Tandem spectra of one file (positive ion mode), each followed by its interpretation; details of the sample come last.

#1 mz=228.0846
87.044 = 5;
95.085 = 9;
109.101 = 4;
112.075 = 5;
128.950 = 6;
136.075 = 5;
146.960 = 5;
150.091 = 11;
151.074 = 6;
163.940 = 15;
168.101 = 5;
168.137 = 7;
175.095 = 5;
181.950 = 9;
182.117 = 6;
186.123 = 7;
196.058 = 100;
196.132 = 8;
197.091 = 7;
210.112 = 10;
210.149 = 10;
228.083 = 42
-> Ion formula probably C8H15NNaO5+. It comes off at 91 s.
Annotated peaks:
- m/z 228.083 C8H15NNaO5+ precursor
- m/z 196.058 C7H11NNaO4+ (CH4O lost)
- m/z 136.075 C8H10NO+ (H5NaO4 lost)
- m/z 112.075 C6H10NO+ (C2H5NaO4 lost)
- m/z 95.085 C7H11+ (CH4NNaO5 lost)
- m/z 87.044 C4H7O2+ (C4H8NNaO3 lost)

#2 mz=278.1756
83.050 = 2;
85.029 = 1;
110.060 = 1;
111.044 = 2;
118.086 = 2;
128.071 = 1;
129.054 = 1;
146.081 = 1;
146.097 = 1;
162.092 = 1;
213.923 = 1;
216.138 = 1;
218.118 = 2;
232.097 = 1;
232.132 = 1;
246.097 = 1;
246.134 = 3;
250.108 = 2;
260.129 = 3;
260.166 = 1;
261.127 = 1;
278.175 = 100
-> Ion formula probably C16H24NO3+. It comes off at 93 s.
Annotated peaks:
- m/z 278.175 C16H24NO3+ precursor
- m/z 232.132 C14H18NO2+ (C2H6O lost)
- m/z 218.118 C13H16NO2+ (C3H8O lost)
- m/z 216.138 C14H18NO+ (C2H6O2 lost)
- m/z 162.092 C10H12NO+ (C6H12O2 lost)
- m/z 146.097 C10H12N+ (C6H12O3 lost)
- m/z 146.081 C6H12NO3+ (C10H12 lost)
- m/z 129.054 C6H9O3+ (C10H15N lost)
- m/z 128.071 C6H10NO2+ (C10H14O lost)
- m/z 118.086 C5H12NO2+ (C11H12O lost)
- m/z 111.044 C6H7O2+ (C10H17NO lost)
- m/z 110.060 C6H8NO+ (C10H16O2 lost)
- m/z 85.029 C4H5O2+ (C12H19NO lost)
- m/z 83.050 C5H7O+ (C11H17NO2 lost)

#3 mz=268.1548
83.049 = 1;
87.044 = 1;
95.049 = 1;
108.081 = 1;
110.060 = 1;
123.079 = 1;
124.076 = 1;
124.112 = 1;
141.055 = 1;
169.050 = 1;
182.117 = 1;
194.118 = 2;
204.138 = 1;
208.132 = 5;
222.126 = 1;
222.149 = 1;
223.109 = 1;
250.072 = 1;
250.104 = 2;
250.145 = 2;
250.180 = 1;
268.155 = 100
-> Ion C14H22NO4+, likely [M+H]+ of C14H21NO4; structure open. It comes off at 94 s.
Annotated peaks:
- m/z 268.155 C14H22NO4+ precursor
- m/z 250.145 C14H20NO3+ (H2O lost)
- m/z 222.149 C13H20NO2+ (CH2O2 lost)
- m/z 222.126 C13H18O3+•
- m/z 208.132 C12H18NO2+ (C2H4O2 lost)
- m/z 204.138 C13H18NO+ (CH2O2 + H2O lost)
- m/z 194.118 C11H16NO2+ (C3H6O2 lost)
- m/z 182.117 C10H16NO2+ (C4H6O2 lost)
- m/z 169.050 C8H9O4+ (C6H13N lost)
- m/z 141.055 C7H9O3+ (C7H13NO lost)
- m/z 124.112 C8H14N+ (C6H8O4 lost)
- m/z 124.076 C7H10NO+ (C7H12O3 lost)
- m/z 110.060 C6H8NO+ (C8H14O3 lost)
- m/z 108.081 C7H10N+ (C7H12O4 lost)
- m/z 95.049 C6H7O+ (C8H15NO3 lost)
- m/z 87.044 C4H7O2+ (C10H15NO2 lost)
- m/z 83.049 C5H7O+ (C9H15NO3 lost)

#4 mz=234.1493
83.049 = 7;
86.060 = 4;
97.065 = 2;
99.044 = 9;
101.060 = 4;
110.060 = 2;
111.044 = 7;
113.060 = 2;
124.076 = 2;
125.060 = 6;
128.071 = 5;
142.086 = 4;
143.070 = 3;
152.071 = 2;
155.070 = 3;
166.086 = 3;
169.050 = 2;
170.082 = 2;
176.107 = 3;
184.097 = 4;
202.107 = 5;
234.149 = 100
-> Composition C14H20NO2+; not identified further. This scan alone may not settle the call. It comes off at 95 s.
Annotated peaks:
- m/z 234.149 C14H20NO2+ precursor
- m/z 176.107 C11H14NO+ (C3H6O lost)
- m/z 166.086 C9H12NO2+ (C5H8 lost)
- m/z 152.071 C8H10NO2+ (C6H10 lost)
- m/z 142.086 C7H12NO2+ (C7H8 lost)
- m/z 128.071 C6H10NO2+ (C8H10 lost)
- m/z 125.060 C7H9O2+ (C7H11N lost)
- m/z 124.076 C7H10NO+ (C7H10O lost)
- m/z 113.060 C6H9O2+ (C8H11N lost)
- m/z 111.044 C6H7O2+ (C8H13N lost)
- m/z 110.060 C6H8NO+ (C8H12O lost)
- m/z 101.060 C5H9O2+ (C9H11N lost)
- m/z 99.044 C5H7O2+ (C9H13N lost)
- m/z 97.065 C6H9O+ (C8H11NO lost)
- m/z 86.060 C4H8NO+ (C10H12O lost)
- m/z 83.049 C5H7O+ (C9H13NO lost)

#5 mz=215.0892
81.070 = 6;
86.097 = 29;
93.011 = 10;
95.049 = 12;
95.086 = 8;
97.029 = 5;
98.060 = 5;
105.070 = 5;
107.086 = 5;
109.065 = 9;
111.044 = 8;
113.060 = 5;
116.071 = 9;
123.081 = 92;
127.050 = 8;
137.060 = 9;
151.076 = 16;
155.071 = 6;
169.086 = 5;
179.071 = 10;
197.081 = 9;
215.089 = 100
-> By mass alone: 98.060 C5H8NO+. It comes off at 98 s.

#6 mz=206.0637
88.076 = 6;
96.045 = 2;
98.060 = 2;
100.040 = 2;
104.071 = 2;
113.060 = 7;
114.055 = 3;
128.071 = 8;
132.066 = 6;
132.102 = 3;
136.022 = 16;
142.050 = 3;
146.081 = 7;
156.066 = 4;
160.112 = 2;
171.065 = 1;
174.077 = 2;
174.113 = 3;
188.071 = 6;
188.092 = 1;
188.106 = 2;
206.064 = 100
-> By mass alone: 104.071 C4H10NO2+, 96.045 C5H6NO+. It comes off at 99 s.

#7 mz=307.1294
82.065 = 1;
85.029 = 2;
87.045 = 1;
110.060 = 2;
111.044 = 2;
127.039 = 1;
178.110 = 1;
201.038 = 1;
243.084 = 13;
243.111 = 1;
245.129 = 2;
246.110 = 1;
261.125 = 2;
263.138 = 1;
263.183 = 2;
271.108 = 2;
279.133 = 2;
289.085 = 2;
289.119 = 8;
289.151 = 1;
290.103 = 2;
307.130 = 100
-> Composition C15H19N2O5+; not identified further. It comes off at 101 s.
Annotated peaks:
- m/z 307.130 C15H19N2O5+ precursor
- m/z 290.103 C15H16NO5+ (NH3 lost)
- m/z 289.119 C15H17N2O4+ (H2O lost)
- m/z 271.108 C15H15N2O3+ (2 H2O lost)
- m/z 245.129 C14H17N2O2+ (CH2O3 lost)
- m/z 243.111 C11H17NO5+•
- m/z 178.110 C10H14N2O+•
- m/z 127.039 C6H7O3+ (C9H12N2O2 lost)
- m/z 111.044 C6H7O2+ (C9H12N2O3 lost)
- m/z 110.060 C6H8NO+ (C9H11NO4 lost)
- m/z 87.045 C4H7O2+
- m/z 85.029 C4H5O2+
- m/z 82.065 C5H8N+

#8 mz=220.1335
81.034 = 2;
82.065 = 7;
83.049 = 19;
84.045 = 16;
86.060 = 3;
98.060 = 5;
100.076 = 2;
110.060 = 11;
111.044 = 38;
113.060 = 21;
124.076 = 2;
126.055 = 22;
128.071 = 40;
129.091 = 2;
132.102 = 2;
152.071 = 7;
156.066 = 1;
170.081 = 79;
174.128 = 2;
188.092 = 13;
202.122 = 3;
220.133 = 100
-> Ion C13H18NO2+, likely [M+H]+ of C13H17NO2; structure open. It comes off at 108 s.
Annotated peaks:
- m/z 220.133 C13H18NO2+ precursor
- m/z 152.071 C8H10NO2+ (C5H8 lost)
- m/z 128.071 C6H10NO2+ (C7H8 lost)
- m/z 126.055 C6H8NO2+ (C7H10 lost)
- m/z 113.060 C6H9O2+ (C7H9N lost)
- m/z 111.044 C6H7O2+ (C7H11N lost)
- m/z 110.060 C6H8NO+ (C7H10O lost)
- m/z 98.060 C5H8NO+ (C8H10O lost)
- m/z 86.060 C4H8NO+ (C9H10O lost)
- m/z 84.045 C4H6NO+ (C9H12O lost)
- m/z 83.049 C5H7O+ (C8H11NO lost)
- m/z 82.065 C5H8N+ (C8H10O2 lost)

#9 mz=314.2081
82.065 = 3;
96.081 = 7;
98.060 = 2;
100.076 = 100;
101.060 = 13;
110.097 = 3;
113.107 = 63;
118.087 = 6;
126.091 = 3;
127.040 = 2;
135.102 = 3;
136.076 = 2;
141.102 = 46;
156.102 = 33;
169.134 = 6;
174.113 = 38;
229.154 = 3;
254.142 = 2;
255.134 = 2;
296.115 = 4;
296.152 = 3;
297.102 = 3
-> Ion formula probably C15H28N3O4+. It comes off at 114 s.
Annotated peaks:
- m/z 174.113 C8H16NO3+ (C7H12N2O lost)
- m/z 169.134 C9H17N2O+ (C6H11NO3 lost)
- m/z 156.102 C8H14NO2+ (C7H14N2O2 lost)
- m/z 141.102 C7H13N2O+ (C8H15NO3 lost)
- m/z 118.087 C5H12NO2+ (C10H16N2O2 lost)
- m/z 113.107 C6H13N2+
- m/z 101.060 C5H9O2+
- m/z 100.076 C5H10NO+
- m/z 96.081 C6H10N+

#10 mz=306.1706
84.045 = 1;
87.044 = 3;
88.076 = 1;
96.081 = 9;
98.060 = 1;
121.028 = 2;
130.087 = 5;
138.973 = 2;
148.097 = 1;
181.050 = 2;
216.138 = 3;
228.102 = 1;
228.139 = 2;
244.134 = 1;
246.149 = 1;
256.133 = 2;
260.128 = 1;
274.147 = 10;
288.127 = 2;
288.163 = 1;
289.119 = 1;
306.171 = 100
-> Composition C17H24NO4+; not identified further. It comes off at 116 s.
Annotated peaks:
- m/z 306.171 C17H24NO4+ precursor
- m/z 260.128 C15H18NO3+ (C2H6O lost)
- m/z 256.133 C16H18NO2+ (CH6O2 lost)
- m/z 246.149 C15H20NO2+ (C2H4O2 lost)
- m/z 244.134 C15H18NO2+ (C2H6O2 lost)
- m/z 228.139 C15H18NO+ (C2H6O3 lost)
- m/z 228.102 C14H14NO2+ (C3H10O2 lost)
- m/z 216.138 C14H18NO+ (C3H6O3 lost)
- m/z 181.050 C9H9O4+ (C8H15N lost)
- m/z 148.097 C6H14NO3+ (C11H10O lost)
- m/z 130.087 C6H12NO2+ (C11H12O2 lost)
- m/z 121.028 C7H5O2+ (C10H19NO2 lost)
- m/z 98.060 C5H8NO+
- m/z 96.081 C6H10N+
- m/z 88.076 C4H10NO+
- m/z 87.044 C4H7O2+
- m/z 84.045 C4H6NO+

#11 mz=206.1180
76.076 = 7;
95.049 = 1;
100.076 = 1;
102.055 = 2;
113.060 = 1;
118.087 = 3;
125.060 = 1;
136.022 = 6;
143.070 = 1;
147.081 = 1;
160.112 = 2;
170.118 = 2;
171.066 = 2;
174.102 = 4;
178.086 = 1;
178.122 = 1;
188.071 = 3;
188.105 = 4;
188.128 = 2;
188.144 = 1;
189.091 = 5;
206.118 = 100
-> Ion formula probably C12H16NO2+. It comes off at 116 s.
Annotated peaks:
- m/z 206.118 C12H16NO2+ precursor
- m/z 189.091 C12H13O2+ (NH3 lost)
- m/z 178.122 C11H16NO+ (CO lost)
- m/z 178.086 C10H12NO2+ (C2H4 lost)
- m/z 160.112 C11H14N+ (CH2O2 lost)
- m/z 147.081 C10H11O+ (C2H5NO lost)
- m/z 125.060 C7H9O2+ (C5H7N lost)
- m/z 118.087 C5H12NO2+ (C7H4 lost)
- m/z 113.060 C6H9O2+ (C6H7N lost)
- m/z 102.055 C4H8NO2+ (C8H8 lost)
- m/z 100.076 C5H10NO+ (C7H6O lost)
- m/z 95.049 C6H7O+ (C6H9NO lost)
- m/z 76.076 C3H10NO+ (C9H6O lost)

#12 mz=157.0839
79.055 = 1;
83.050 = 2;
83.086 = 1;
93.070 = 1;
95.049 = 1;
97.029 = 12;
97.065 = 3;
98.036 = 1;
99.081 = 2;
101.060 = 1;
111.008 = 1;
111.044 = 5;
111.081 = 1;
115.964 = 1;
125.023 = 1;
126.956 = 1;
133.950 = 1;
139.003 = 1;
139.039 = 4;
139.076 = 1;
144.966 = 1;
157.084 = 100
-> Ion formula probably C6H14NaO3+. Another ion of the same compound would help confirm this. It comes off at 118 s.

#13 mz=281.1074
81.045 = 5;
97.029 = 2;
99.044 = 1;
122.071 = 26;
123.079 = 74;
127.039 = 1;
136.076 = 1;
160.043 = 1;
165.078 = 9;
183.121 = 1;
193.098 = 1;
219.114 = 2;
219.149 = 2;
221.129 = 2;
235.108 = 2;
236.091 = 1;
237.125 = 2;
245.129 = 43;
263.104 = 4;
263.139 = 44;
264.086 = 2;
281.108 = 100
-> Ion C12H17N4O2S+, likely [M+H]+ of C12H16N4O2S; structure open. It comes off at 120 s.
Annotated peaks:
- m/z 281.108 C12H17N4O2S+ precursor
- m/z 165.078 C7H9N4O+ (C5H8OS lost)
- m/z 123.079 C6H9N3+•
- m/z 122.071 C6H8N3+ (C6H9NO2S lost)
- m/z 81.045 C4H5N2+
Possible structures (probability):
- Cc1ncc(Cn2c(C)c(CCO)sc2=O)c(N)n1 as [M+H]+, p=0.37
- Cc1ncc(C[n+]2csc(C(O)CO)c2C)c(N)n1 as [M]+, p=0.09
- something else, p=0.54

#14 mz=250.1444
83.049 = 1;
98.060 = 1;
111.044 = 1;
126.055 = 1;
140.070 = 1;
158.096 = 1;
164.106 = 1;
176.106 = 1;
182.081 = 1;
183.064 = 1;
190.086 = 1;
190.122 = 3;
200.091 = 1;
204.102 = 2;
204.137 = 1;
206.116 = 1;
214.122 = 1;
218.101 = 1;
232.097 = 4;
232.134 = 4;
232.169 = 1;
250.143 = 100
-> Composition C14H20NO3+; not identified further. It comes off at 121 s.
Annotated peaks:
- m/z 250.143 C14H20NO3+ precursor
- m/z 232.134 C14H18NO2+ (H2O lost)
- m/z 214.122 C14H16NO+ (2 H2O lost)
- m/z 204.102 C12H14NO2+ (C2H6O lost)
- m/z 190.122 C12H16NO+ (C2H4O2 lost)
- m/z 190.086 C11H12NO2+ (C3H8O lost)
- m/z 182.081 C9H12NO3+ (C5H8 lost)
- m/z 164.106 C10H14NO+ (C4H6O2 lost)
- m/z 158.096 C11H12N+ (C3H8O3 lost)
- m/z 140.070 C7H10NO2+ (C7H10O lost)
- m/z 126.055 C6H8NO2+ (C8H12O lost)
- m/z 111.044 C6H7O2+ (C8H13NO lost)
- m/z 98.060 C5H8NO+ (C9H12O2 lost)
- m/z 83.049 C5H7O+ (C9H13NO2 lost)

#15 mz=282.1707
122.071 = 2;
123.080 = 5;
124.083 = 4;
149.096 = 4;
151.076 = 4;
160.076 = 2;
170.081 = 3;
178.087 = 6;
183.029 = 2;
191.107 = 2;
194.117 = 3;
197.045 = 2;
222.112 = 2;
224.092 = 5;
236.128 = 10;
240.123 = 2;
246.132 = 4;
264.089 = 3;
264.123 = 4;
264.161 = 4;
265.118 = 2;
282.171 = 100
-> Ion C15H24NO4+, likely [M+H]+ of C15H23NO4; structure open. It comes off at 123 s.
Annotated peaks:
- m/z 282.171 C15H24NO4+ precursor
- m/z 240.123 C12H18NO4+ (C3H6 lost)
- m/z 236.128 C13H18NO3+ (C2H6O lost)
- m/z 224.092 C11H14NO4+ (C4H10 lost)
- m/z 222.112 C12H16NO3+ (C3H8O lost)
- m/z 194.117 C11H16NO2+ (C4H8O2 lost)
- m/z 191.107 C12H15O2+ (C3H9NO2 lost)
- m/z 178.087 C10H12NO2+ (C5H12O2 lost)
- m/z 170.081 C8H12NO3+ (C7H12O lost)
- m/z 151.076 C9H11O2+ (C6H13NO2 lost)
- m/z 149.096 C10H13O+ (C5H11NO3 lost)
- m/z 123.080 C8H11O+ (C7H13NO3 lost)

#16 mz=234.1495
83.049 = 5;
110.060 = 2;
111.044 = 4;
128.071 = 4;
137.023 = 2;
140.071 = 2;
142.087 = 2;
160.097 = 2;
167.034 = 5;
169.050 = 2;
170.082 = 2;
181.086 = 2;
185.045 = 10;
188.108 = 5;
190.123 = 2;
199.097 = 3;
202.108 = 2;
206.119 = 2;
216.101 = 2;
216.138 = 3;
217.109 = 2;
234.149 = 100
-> Composition C14H20NO2+; not identified further. This scan alone may not settle the call. It comes off at 124 s.
Annotated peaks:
- m/z 234.149 C14H20NO2+ precursor
- m/z 216.138 C14H18NO+ (H2O lost)
- m/z 206.119 C12H16NO2+ (C2H4 lost)
- m/z 190.123 C12H16NO+ (C2H4O lost)
- m/z 188.108 C12H14NO+ (C2H6O lost)
- m/z 142.087 C7H12NO2+ (C7H8 lost)
- m/z 140.071 C7H10NO2+ (C7H10 lost)
- m/z 128.071 C6H10NO2+ (C8H10 lost)
- m/z 111.044 C6H7O2+ (C8H13N lost)
- m/z 110.060 C6H8NO+ (C8H12O lost)
- m/z 83.049 C5H7O+ (C9H13NO lost)

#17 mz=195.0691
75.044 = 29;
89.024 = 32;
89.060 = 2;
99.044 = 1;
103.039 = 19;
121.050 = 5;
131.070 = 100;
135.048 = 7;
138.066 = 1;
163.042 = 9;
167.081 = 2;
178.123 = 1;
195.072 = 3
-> Ion C7H15O4S+, likely [M+H]+ of C7H14O4S; structure open. It comes off at 125 s.
Annotated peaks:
- m/z 163.042 C6H11O3S+ (CH4O lost)
- m/z 135.048 C5H11O2S+ (C2H4O2 lost)
- m/z 131.070 C6H11O3+ (CH4OS lost)
- m/z 121.050 C4H9O4+ (C3H6S lost)
- m/z 103.039 C4H7O3+ (C3H8OS lost)
- m/z 89.024 C3H5O3+ (C4H10OS lost)
- m/z 75.044 C3H7O2+ (C4H8O2S lost)

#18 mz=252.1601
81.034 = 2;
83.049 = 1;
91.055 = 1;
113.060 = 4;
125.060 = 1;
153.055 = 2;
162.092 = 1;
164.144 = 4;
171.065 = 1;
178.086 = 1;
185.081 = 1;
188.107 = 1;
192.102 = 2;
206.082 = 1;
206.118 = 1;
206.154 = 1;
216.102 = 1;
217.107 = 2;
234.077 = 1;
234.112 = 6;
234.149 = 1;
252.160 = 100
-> Ion formula probably C14H22NO3+. It comes off at 127 s.
Annotated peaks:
- m/z 252.160 C14H22NO3+ precursor
- m/z 234.149 C14H20NO2+ (H2O lost)
- m/z 206.154 C13H20NO+ (CH2O2 lost)
- m/z 206.118 C12H16NO2+ (C2H6O lost)
- m/z 192.102 C11H14NO2+ (C3H8O lost)
- m/z 188.107 C12H14NO+ (C2H8O2 lost)
- m/z 178.086 C10H12NO2+ (C4H10O lost)
- m/z 164.144 C11H18N+ (C3H4O3 lost)
- m/z 162.092 C10H12NO+ (C4H10O2 lost)
- m/z 153.055 C8H9O3+ (C6H13N lost)
- m/z 125.060 C7H9O2+ (C7H13NO lost)
- m/z 113.060 C6H9O2+ (C8H13NO lost)
- m/z 91.055 C7H7+ (C7H15NO3 lost)
- m/z 83.049 C5H7O+ (C9H15NO2 lost)
- m/z 81.034 C5H5O+ (C9H17NO2 lost)

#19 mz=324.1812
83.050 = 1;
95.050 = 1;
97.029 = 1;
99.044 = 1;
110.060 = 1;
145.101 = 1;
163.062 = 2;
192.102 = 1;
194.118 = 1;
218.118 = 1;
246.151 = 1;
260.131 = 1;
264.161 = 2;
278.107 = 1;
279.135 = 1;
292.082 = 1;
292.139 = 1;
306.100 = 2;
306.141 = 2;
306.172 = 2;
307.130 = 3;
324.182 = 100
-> Ion formula probably C17H26NO5+. It comes off at 129 s.

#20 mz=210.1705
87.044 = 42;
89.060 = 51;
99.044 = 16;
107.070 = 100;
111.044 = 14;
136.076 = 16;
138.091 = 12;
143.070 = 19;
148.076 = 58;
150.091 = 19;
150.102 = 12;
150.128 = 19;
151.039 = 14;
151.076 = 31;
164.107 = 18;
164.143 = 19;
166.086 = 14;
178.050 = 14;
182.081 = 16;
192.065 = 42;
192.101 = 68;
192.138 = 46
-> By mass alone: 107.070 C4H11O3+. It comes off at 130 s.

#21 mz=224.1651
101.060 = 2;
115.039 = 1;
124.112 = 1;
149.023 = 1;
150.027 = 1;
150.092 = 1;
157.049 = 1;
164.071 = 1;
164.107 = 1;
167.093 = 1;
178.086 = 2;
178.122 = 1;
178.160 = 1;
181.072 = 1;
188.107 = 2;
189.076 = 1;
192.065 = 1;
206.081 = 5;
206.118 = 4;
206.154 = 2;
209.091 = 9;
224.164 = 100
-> Composition C13H22NO2+; not identified further. This scan alone may not settle the call. It comes off at 133 s.

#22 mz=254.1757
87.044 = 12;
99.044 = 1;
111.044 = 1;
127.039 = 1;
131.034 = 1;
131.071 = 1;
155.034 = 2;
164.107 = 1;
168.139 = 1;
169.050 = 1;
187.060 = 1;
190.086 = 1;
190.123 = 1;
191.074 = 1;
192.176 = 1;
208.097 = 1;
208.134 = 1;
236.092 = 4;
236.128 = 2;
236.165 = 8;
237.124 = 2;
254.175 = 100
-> Ion formula probably C14H24NO3+. It comes off at 135 s.
Annotated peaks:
- m/z 254.175 C14H24NO3+ precursor
- m/z 236.165 C14H22NO2+ (H2O lost)
- m/z 208.134 C12H18NO2+ (C2H6O lost)
- m/z 192.176 C13H22N+ (CH2O3 lost)
- m/z 190.123 C12H16NO+ (C2H8O2 lost)
- m/z 168.139 C10H18NO+ (C4H6O2 lost)
- m/z 164.107 C10H14NO+ (C4H10O2 lost)
- m/z 131.071 C6H11O3+ (C8H13N lost)
- m/z 127.039 C6H7O3+ (C8H17N lost)
- m/z 111.044 C6H7O2+ (C8H17NO lost)
- m/z 99.044 C5H7O2+ (C9H17NO lost)
- m/z 87.044 C4H7O2+ (C10H17NO lost)

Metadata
Source given for the study: environmental samples
Instrument: Q Exactive
Preparation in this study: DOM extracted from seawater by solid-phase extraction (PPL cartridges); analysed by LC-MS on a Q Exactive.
Method: Q Exactive LC-MS
Setting: coral reef
Extract: solid-phase extraction (PPL)
Material: coral reef seawater dissolved organic matter
Study: DOM - Curacao Coral Reef
Repository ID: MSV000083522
